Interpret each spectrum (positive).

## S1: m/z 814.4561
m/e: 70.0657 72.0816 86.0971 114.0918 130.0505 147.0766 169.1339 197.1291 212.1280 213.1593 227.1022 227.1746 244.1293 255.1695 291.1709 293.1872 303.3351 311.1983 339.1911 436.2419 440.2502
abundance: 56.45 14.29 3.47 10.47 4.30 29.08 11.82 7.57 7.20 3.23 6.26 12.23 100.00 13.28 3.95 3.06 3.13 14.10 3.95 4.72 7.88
Best ion formula, uncertain: C37H64N7O13+. Confidence 0.80. RT 2.7 min.
Peak assignments: 70.0657 C4H8N+ | 72.0816 C4H10N+ | 114.0918 C6H12NO+ | 130.0505 C5H8NO3+ | 147.0766 C5H11N2O3+ | 169.1339 C9H17N2O+ | 197.1291 C10H17N2O2+ | 212.1280 C11H18NO3+ | 244.1293 C10H18N3O4+ | 255.1695 C11H21N5O2+• | 436.2419 C17H34N5O8+

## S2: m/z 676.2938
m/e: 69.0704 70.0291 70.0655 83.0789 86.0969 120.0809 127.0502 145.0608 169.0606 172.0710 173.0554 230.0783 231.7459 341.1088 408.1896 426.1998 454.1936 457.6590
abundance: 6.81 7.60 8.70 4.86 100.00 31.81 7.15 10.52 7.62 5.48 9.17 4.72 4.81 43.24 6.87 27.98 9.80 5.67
Low-mass fragments fit 169.0606 C7H9N2O3+, 145.0608 C5H9N2O3+, 127.0502 C5H7N2O2+, 120.0809 C8H10N+, 86.0969 C5H12N+, 70.0655 C4H8N+, 70.0291 C3H4NO+, 69.0704 C5H9+. RT 2.8 min.

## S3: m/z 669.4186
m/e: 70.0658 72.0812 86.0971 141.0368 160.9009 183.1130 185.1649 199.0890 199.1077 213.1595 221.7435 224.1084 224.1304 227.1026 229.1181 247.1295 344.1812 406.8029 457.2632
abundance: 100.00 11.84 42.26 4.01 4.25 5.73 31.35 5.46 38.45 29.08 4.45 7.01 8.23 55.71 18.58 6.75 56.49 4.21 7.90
Low-mass fragments fit 86.0971 C5H12N+, 72.0812 C4H10N+, 70.0658 C4H8N+. RT 2.8 min.

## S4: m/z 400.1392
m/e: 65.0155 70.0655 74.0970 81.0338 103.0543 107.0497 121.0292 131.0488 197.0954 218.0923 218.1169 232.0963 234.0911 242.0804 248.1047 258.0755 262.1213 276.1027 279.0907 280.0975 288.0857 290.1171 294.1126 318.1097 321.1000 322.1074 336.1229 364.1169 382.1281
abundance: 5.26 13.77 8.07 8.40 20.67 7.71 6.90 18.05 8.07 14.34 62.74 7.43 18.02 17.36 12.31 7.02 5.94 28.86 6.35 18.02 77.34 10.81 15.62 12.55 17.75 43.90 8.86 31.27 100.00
C21H22NO7+; most likely C21H21NO7 as [M+H]+. No structure assigned. RT 2.8 min.

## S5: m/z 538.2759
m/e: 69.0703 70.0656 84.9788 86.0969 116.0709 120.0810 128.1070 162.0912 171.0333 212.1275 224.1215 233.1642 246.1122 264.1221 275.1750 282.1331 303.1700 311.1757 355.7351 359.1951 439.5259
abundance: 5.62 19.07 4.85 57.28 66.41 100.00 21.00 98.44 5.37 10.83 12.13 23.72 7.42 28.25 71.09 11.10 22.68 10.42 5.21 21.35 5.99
C26H40N3O9+; most likely C26H39N3O9 as [M+H]+. No structure assigned. Likely class: Carboxylic acids and derivatives. Confidence 0.86. RT 3.0 min.
Peak assignments: 69.0703 C5H9+ | 70.0656 C4H8N+ | 86.0969 C5H12N+ | 116.0709 C5H10NO2+ | 120.0810 C8H10N+ | 128.1070 C7H14NO+ | 162.0912 C10H12NO+ | 246.1122 C14H16NO3+ | 303.1700 C17H23N2O3+ | 311.1757 C19H23N2O2+ | 359.1951 C17H29NO7+•
Candidates for C26H39N3O9 [M+H]+, with the chance of each: CC(C)CC(NC(=O)C(Cc1ccccc1)NCC(=O)C(O)C(O)C(O)CO)C(=O)N1CCCC1C(=O)O (in silico) (12%) | CC(C)CC(NC(=O)C(Cc1ccccc1)NC1OC(CO)C(O)C(O)C1O)C(=O)N1CCCC1C(=O)O (in silico) (3%) | not listed (85%)

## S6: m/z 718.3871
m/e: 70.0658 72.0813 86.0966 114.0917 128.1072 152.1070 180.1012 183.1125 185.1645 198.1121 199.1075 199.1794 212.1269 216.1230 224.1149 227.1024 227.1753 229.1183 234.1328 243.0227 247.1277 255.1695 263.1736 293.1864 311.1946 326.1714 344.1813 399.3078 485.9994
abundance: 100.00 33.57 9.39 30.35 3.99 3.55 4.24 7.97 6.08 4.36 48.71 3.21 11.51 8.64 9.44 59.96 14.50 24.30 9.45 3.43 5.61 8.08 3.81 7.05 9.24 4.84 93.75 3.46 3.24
Low-mass fragments fit 114.0917 C6H12NO+, 86.0966 C5H12N+, 72.0813 C4H10N+, 70.0658 C4H8N+. RT 3.0 min.

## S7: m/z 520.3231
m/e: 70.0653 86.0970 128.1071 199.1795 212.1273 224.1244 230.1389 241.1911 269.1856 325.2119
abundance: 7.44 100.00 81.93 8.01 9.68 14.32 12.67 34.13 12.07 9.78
Low-mass fragments fit 128.1071 C7H14NO+, 86.0970 C5H12N+, 70.0653 C4H8N+. RT 3.1 min.

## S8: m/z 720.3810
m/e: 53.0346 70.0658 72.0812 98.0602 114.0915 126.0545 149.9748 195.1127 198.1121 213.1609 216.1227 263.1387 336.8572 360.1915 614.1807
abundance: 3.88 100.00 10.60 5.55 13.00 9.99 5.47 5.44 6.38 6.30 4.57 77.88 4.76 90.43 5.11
C35H54N5O11+; most likely C35H53N5O11 as [M+H]+. No structure assigned. Confidence 0.78. RT 3.1 min.
Peak assignments: 70.0658 C4H8N+ | 72.0812 C4H10N+ | 98.0602 C5H8NO+ | 114.0915 C6H12NO+ | 126.0545 C6H8NO2+ | 195.1127 C10H15N2O2+ | 198.1121 C10H16NO3+ | 213.1609 C11H21N2O2+ | 216.1227 C10H18NO4+ | 360.1915 C19H26N3O4+

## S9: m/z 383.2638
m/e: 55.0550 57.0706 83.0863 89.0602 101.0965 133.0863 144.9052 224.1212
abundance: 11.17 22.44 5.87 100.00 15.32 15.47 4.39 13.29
[M+H]+ of C18H38O8; best candidate, uncertain: CCCCOCCOCCOCCOCCOCCOCCOCCO. Likely class: Organooxygen compounds. Confidence 0.61. RT 3.3 min.
Peak assignments: 55.0550 C4H7+ | 57.0706 C4H9+ | 83.0863 C6H11+ | 89.0602 C4H9O2+ | 101.0965 C6H13O+ | 133.0863 C6H13O3+
Candidates for C18H38O8 [M+H]+, with the chance of each: CCCCOCCOCCOCCOCCOCCOCCOCCO (61%) | not listed (39%)

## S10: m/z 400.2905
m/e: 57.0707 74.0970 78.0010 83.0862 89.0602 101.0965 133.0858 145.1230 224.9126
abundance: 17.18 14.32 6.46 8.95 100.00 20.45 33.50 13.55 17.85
[M+NH4]+ of C18H38O8, probably CCCCOCCOCCOCCOCCOCCOCCOCCO. Likely class: Organooxygen compounds. Confidence 0.70. RT 3.3 min.
Peak assignments: 57.0707 C4H9+ from *CCCC | 83.0862 C6H11+ | 89.0602 C4H9O2+ from *CCOCCO | 101.0965 C6H13O+ from *CCOCCCC | 133.0858 C6H13O3+ from *CCOCCOCCO | 145.1230 C8H17O2+ from *CCOCCOCCCC
Candidates for C18H38O8 [M+NH4]+, with the chance of each: CCCCOCCOCCOCCOCCOCCOCCOCCO (70%) | not listed (30%)

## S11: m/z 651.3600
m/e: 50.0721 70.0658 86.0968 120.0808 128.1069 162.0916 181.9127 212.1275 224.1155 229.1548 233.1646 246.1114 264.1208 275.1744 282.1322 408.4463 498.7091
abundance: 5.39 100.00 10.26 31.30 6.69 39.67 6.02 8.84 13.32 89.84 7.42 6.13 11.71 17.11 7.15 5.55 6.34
Low-mass fragments fit 128.1069 C7H14NO+, 120.0808 C8H10N+, 86.0968 C5H12N+, 70.0658 C4H8N+. RT 3.6 min.

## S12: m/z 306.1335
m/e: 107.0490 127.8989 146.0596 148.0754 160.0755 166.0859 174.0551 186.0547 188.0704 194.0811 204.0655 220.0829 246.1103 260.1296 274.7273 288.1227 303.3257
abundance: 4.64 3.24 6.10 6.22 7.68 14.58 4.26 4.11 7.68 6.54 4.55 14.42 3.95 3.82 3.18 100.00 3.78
C16H20NO5+; most likely C16H19NO5 as [M+H]+. No structure assigned. RT 3.6 min.

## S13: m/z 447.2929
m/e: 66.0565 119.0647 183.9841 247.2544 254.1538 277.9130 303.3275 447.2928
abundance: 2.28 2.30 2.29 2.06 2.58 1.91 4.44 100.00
Ion formula C21H44NaO8+; adduct and structure open. Another ion of the same compound would help confirm this. RT 3.7 min.

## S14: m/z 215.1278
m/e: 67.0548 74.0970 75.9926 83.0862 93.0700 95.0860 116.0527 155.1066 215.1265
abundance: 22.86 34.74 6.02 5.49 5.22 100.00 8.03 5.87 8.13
Best ion formula, uncertain: C11H19O4+. Confidence 0.71. RT 4.1 min.
Peak assignments: 67.0548 C5H7+ | 83.0862 C6H11+ | 93.0700 C7H9+ | 95.0860 C7H11+ | 155.1066 C9H15O2+ (loss of C2H4O2) | 215.1265 precursor

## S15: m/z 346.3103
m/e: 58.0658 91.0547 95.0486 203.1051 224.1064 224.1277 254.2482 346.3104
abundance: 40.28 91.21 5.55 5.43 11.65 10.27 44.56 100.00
[M]+ of C23H40NO; a weak lead is CC(=O)CCCCCCCCCCCC[N+](C)(C)Cc1ccccc1 or something close to it. Likely class: Benzene and substituted derivatives. Confidence 0.62. RT 4.4 min.
Peak assignments: 58.0658 C3H8N+ | 91.0547 C7H7+ | 95.0486 C6H7O+ | 254.2482 C16H32NO+ (loss of C7H8) | 346.3104 precursor
Candidates for C23H40NO [M]+, with the chance of each: CC(=O)CCCCCCCCCCCC[N+](C)(C)Cc1ccccc1 (62%) | not listed (38%)

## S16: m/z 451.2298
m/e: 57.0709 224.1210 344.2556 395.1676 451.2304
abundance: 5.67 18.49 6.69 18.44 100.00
Best ion formula, uncertain: C22H36NaO8+. Confidence 0.75. RT 4.4 min.
Peak assignments: 57.0709 C4H9+ | 224.1210 C16H16O+• | 395.1676 C18H28NaO8+ (loss of C4H8) | 451.2304 precursor

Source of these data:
Listed for the study as a whole: Botrytis cinerea, Bacillus subtilis
Instrument: Q Exactive HF
This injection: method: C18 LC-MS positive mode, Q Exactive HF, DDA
Project: Botrytis-Bacillus - Interaction
Tags: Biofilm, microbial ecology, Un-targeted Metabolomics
